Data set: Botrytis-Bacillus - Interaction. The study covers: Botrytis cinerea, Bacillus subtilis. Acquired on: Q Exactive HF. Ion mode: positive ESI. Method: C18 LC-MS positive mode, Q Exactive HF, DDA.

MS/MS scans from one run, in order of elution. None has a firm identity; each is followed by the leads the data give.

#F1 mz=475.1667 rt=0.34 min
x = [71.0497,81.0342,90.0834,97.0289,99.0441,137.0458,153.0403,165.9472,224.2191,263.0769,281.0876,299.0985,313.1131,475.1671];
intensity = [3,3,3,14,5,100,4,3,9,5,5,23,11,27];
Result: Fragments with one fitting formula: 137.0458 C5H5N4O+, 97.0289 C5H5O2+. Ranked ion formulas (unconfirmed): C18H27N4O11+ (score 0.41, explains 79%). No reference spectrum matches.

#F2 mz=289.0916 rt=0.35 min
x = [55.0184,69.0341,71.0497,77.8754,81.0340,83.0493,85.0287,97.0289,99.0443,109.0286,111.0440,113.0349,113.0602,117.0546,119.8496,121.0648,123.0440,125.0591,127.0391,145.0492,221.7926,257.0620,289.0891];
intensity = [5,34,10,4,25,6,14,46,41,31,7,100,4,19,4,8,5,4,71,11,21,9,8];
ion = ["C3H3O+","C4H5O+","C4H7O+","","C5H5O+","C5H7O+","C4H5O2+","C5H5O2+","C5H7O2+","C6H5O2+","C6H7O2+","","C6H9O2+","C5H9O3+","","C8H9O+","C7H7O2+","","C6H7O3+","C6H9O4+","","","C12H17O8+ (precursor)"]
Result: Ion formula C12H17O8+; adduct and structure open. Estimated probability 1.00.

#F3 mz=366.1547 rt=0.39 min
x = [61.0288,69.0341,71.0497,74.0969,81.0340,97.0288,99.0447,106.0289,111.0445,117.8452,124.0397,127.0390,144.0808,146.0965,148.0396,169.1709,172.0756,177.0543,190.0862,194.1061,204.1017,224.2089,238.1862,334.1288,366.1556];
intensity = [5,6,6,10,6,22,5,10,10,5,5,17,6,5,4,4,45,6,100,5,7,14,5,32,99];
ion = ["C2H5O2+","C4H5O+","C4H7O+","C4H12N+","C5H5O+","C5H5O2+","C5H7O2+","C6H4NO+","C6H7O2+","","C6H6NO2+","C6H7O3+","C10H10N+","C10H12N+","C8H6NO2+","","C11H10NO+","C10H9O3+","C11H12NO2+","","C12H14NO2+","","","C17H20NO6+ loss of CH4O","C18H24NO7+ (precursor)"]
Result: Tentative composition C18H24NO7+. Estimated probability 0.86.
Possible structures for C18H23NO7 [M+H]+ (probability): COC1OC2COC(c3ccccc3)OC2C(NC(C)=O)C1OC(C)=O: 0.34 | none of these: 0.66

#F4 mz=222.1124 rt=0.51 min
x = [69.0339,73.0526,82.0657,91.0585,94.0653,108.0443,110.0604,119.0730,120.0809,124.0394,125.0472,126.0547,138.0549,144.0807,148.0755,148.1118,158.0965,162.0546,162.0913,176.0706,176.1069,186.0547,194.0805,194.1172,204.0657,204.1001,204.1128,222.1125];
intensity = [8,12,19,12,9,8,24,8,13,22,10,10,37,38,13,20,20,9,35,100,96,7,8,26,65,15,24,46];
ion = ["C4H5O+","","C5H8N+","","C6H8N+","C6H6NO+","C6H8NO+","","C8H10N+","C6H6NO2+ loss of C6H10O","","C6H8NO2+ loss of C6H8O","C7H8NO2+ loss of C5H8O","C10H10N+ loss of C2H6O3","C9H10NO+ loss of C3H6O2","C10H14N+ loss of C2H2O3","C11H12N+ loss of CH2O2 + H2O","C9H8NO2+ loss of C3H8O","C10H12NO+ loss of C2H4O2","C10H10NO2+ loss of C2H6O","C11H14NO+ loss of CH2O2","","","C11H16NO2+ loss of CO","","","","C12H16NO3+ (precursor)"]
Result: Likely formula C12H15NO3 ([M+H]+, ion C12H16NO3+). Estimated probability 0.89.

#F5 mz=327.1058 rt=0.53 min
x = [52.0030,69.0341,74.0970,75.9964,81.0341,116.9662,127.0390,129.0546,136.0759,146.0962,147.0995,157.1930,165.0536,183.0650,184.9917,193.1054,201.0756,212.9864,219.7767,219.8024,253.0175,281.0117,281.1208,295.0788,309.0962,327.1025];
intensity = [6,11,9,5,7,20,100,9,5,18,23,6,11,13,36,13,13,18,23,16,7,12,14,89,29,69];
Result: Losses from the precursor: H2O to 309.0962, C6H10O5 to 165.0536. Fragments with one fitting formula: 136.0759 C8H10NO+, 129.0546 C6H9O3+, 127.0390 C6H7O3+, 81.0341 C5H5O+, 74.0970 C4H12N+, 69.0341 C4H5O+. No confident formula. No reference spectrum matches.

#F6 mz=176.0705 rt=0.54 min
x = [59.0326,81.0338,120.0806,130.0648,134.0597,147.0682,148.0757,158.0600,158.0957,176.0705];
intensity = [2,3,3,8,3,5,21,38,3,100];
ion = ["","C5H5O+ loss of C5H5NO","C8H10N+ loss of C2O2","C9H8N+ loss of CH2O2","C8H8NO+ loss of C2H2O","C9H9NO+•","C9H10NO+ loss of CO","C10H8NO+ loss of H2O","","C10H10NO2+ (precursor)"]
Result: Likely formula C10H9NO2 ([M+H]+, ion C10H10NO2+). Estimated probability 0.75.

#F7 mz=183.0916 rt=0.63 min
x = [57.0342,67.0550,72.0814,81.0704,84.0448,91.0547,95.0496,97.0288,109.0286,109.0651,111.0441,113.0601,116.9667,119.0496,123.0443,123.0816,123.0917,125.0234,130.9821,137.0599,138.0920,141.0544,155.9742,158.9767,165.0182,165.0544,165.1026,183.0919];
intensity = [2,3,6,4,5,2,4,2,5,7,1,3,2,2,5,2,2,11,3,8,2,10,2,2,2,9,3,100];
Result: Fragments with one fitting formula: 91.0547 C7H7+, 81.0704 C6H9+, 72.0814 C4H10N+. No confident formula. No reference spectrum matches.

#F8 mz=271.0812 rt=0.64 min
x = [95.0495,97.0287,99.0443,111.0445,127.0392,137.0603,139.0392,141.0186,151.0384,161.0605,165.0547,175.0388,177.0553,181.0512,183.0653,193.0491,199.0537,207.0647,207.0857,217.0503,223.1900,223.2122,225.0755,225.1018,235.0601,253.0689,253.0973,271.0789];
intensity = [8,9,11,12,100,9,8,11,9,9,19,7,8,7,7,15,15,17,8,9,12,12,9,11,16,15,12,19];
ion = ["C6H7O+","C5H5O2+","C5H7O2+","C6H7O2+","C6H7O3+","C8H9O2+","C7H7O3+","C6H5O4+","C8H7O3+","C10H9O2+","C9H9O3+","C10H7O3+ loss of C2H8O4","C10H9O3+ loss of C2H6O4","","C9H11O4+ loss of C3H4O3","C10H9O4+ loss of C2H6O3","","C11H11O4+ loss of CH2O2 + H2O","","C12H9O4+ loss of 3 H2O","","","C11H13O5+ loss of CH2O2","","C12H11O5+ loss of 2 H2O","","","C12H15O7+ (precursor)"]
Result: Likely formula C12H14O7 ([M+H]+, ion C12H15O7+). Estimated probability 0.71.

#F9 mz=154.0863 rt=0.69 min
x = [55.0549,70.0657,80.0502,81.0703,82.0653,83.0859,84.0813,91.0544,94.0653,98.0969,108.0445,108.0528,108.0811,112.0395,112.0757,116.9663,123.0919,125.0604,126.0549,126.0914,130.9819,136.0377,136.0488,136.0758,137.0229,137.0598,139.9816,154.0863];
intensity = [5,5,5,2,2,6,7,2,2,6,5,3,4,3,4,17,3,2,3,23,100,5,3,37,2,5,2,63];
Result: Ion formula C8H12NO2+; adduct and structure open.

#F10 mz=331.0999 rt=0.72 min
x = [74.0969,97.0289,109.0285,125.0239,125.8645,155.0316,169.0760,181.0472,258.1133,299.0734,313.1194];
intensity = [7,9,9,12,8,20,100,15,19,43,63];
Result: Losses from the precursor: CH4O to 299.0734. Fragments with one fitting formula: 125.0239 C6H5O3+, 109.0285 C6H5O2+, 97.0289 C5H5O2+, 74.0969 C4H12N+. No confident formula. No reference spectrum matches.

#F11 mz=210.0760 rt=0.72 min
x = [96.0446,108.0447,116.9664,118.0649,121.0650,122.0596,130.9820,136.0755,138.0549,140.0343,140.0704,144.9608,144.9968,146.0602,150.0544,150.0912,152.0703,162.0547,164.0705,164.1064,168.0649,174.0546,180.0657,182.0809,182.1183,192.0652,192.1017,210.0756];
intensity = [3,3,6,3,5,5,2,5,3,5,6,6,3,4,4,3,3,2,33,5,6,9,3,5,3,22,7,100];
ion = ["C5H6NO+","C6H6NO+","","C8H8N+ loss of C2H4O4","C8H9O+ loss of C2H3NO3","C7H8NO+ loss of C3H4O3","","C8H10NO+ loss of C2H2O3","C7H8NO2+ loss of C3H4O2","C6H6NO3+ loss of C4H6O","C7H10NO2+ loss of C3H2O2","","","C9H8NO+ loss of CH2O2 + H2O","C8H8NO2+ loss of C2H4O2","","C8H10NO2+ loss of C2H2O2","C9H8NO2+ loss of CH4O2","C9H10NO2+ loss of CH2O2","","","C10H8NO2+ loss of 2 H2O","C9H10NO3+ loss of CH2O","C9H12NO3+ loss of CO","","C10H10NO3+ loss of H2O","","C10H12NO4+ (precursor)"]
Result: Likely formula C10H11NO4 ([M+H]+, ion C10H12NO4+). Estimated probability 0.71.

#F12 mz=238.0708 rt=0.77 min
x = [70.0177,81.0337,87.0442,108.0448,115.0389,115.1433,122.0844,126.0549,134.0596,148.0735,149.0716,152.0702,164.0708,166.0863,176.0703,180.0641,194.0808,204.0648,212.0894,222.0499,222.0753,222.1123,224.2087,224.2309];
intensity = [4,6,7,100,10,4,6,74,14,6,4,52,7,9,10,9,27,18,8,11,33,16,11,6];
ion = ["","C5H5O+","C4H7O2+","C6H6NO+","C5H7O3+","","","C6H8NO2+","C8H8NO+","","","C8H10NO2+ loss of C3H2O3","C9H10NO2+ loss of C2H2O3","C9H12NO2+ loss of C2O3","C10H10NO2+ loss of CH2O3","","C10H12NO3+ loss of CO2","","","","","","",""]
Result: Tentative composition C11H12NO5+. Estimated probability 0.79.

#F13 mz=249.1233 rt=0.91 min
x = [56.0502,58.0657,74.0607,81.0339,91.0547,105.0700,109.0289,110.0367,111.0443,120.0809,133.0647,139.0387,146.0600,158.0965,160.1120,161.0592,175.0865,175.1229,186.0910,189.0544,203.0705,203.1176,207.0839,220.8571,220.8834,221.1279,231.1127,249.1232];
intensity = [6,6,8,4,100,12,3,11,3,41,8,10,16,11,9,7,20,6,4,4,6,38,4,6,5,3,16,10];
ion = ["C3H6N+","C3H8N+","C3H8NO+","C5H5O+","C7H7+","C8H9+","","C6H6O2+•","","C8H10N+","C9H9O+","C7H7O3+","C9H8NO+","C11H12N+ loss of C2H5NO3","C11H14N+ loss of C2H3NO3","C10H9O2+ loss of C3H8N2O","C10H11N2O+ loss of C3H6O2","C11H15N2+ loss of C2H2O3","C12H12NO+ loss of CH5NO2","C11H9O3+ loss of C2H8N2","C12H11O3+ loss of CH6N2","C12H15N2O+ loss of CH2O2","","","","","C13H15N2O2+ loss of H2O","C13H17N2O3+ (precursor)"]
Result: Likely formula C13H16N2O3 ([M+H]+, ion C13H17N2O3+). Estimated probability 0.85.
Possible structures for C13H16N2O3 [M+H]+ (probability): 3-benzyl-6-(2-hydroxyethyl)piperazine-2,5-dione, O=C1NC(Cc2ccccc2)C(=O)NC1CCO: 0.24 | 6-benzyl-3-(hydroxymethyl)-3-methylpiperazine-2,5-dione, CC1(CO)NC(=O)C(Cc2ccccc2)NC1=O: 0.04 | none of these: 0.72

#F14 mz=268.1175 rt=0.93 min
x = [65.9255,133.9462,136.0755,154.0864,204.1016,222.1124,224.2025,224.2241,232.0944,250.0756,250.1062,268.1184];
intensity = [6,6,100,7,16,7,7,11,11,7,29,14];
ion = ["","","C8H10NO+","C8H12NO2+","C12H14NO2+ loss of CH2O2 + H2O","C12H16NO3+ loss of CH2O2","","","","","","C13H18NO5+ (precursor)"]
Result: Tentative composition C13H18NO5+. Estimated probability 0.51.

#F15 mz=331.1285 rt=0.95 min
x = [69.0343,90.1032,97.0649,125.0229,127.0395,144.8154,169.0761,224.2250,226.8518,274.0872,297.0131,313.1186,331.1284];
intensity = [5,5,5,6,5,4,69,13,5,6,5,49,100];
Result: Losses from the precursor: H2O to 313.1186, C6H10O5 to 169.0761. Ranked ion formulas (unconfirmed): C17H19N2O5+ (score 0.90, explains 51%). The first would be C17H18N2O5 as [M+H]+. Under C17H19N2O5+: assigned ions: 313.1186 C17H17N2O4+, 169.0761 C11H9N2+, 127.0395 C6H7O3+, 125.0229 C6H5O3+, 97.0649 C6H9O+, 69.0343 C4H5O+. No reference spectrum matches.

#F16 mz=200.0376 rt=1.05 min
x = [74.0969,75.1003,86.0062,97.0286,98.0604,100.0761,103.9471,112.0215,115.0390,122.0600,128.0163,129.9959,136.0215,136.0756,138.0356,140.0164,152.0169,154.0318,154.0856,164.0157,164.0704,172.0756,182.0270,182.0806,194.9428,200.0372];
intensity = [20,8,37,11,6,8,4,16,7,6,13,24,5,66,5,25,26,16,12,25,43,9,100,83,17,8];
ion = ["","","C3H4NS+","C5H5O2+","C5H8NO+","C5H10NO+ loss of C3O2S","","C5H6NS+ loss of C3H4O3","C5H7O3+ loss of C3H3NS","C7H8NO+ loss of CH2O2S","C5H6NOS+ loss of C3H4O2","C4H4NO2S+ loss of C4H6O","C7H6NS+ loss of CH2O2 + H2O","C8H10NO+ loss of O2S","","C6H6NOS+ loss of C2H4O2","C7H6NOS+ loss of CH4O2","C7H8NOS+ loss of CH2O2","","","","","C8H8NO2S+ loss of H2O","","","C8H10NO3S+ (precursor)"]
Result: Likely formula C8H9NO3S ([M+H]+, ion C8H10NO3S+). Estimated probability 0.82.

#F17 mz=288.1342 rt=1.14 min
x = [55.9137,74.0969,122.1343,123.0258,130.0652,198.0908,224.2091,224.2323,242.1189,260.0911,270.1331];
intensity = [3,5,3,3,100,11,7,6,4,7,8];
ion = ["","C4H12N+","","","C9H8N+","","","","","",""]
Result: Tentative composition C15H18N3O3+. Estimated probability 0.51.

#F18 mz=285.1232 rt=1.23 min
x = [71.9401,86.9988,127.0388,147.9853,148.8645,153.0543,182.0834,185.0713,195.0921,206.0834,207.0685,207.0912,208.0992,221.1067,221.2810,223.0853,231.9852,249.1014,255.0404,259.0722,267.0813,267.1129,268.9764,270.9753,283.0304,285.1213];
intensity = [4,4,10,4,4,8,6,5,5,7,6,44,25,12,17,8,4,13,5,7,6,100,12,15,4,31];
ion = ["","","C6H7O3+","","","C8H9O3+","","C11H9N2O+","C13H11N2+ loss of C3H6O3","","","","C14H12N2+•","","","","","","","","","C16H15N2O2+ loss of H2O","","","","C16H17N2O3+ (precursor)"]
Result: [M+H]+ of C16H16N2O3; a weak lead is Fusarindole D, O=C(CCC(O)CO)c1nccc2c1[nH]c1ccccc12 or something close to it. Class: Harmala alkaloids. Estimated probability 0.50.
Possible structures for C16H16N2O3 [M+H]+ (probability): Fusarindole D, O=C(CCC(O)CO)c1nccc2c1[nH]c1ccccc12: 0.30 | Fusarindole E, O=C(c1nccc2c1[nH]c1ccccc12)C(O)CCCO: 0.08 | CC(O)C(O)CC(=O)c1nccc2c1[nH]c1ccccc12 (in silico): 0.03 | none of these: 0.59

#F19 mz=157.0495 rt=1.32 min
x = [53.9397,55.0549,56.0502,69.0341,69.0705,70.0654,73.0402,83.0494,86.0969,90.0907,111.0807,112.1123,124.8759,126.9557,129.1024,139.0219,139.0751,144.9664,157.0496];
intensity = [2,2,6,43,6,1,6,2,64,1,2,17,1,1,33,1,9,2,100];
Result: Fragments with one fitting formula: 69.0705 C5H9+, 69.0341 C4H5O+. No confident formula. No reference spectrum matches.
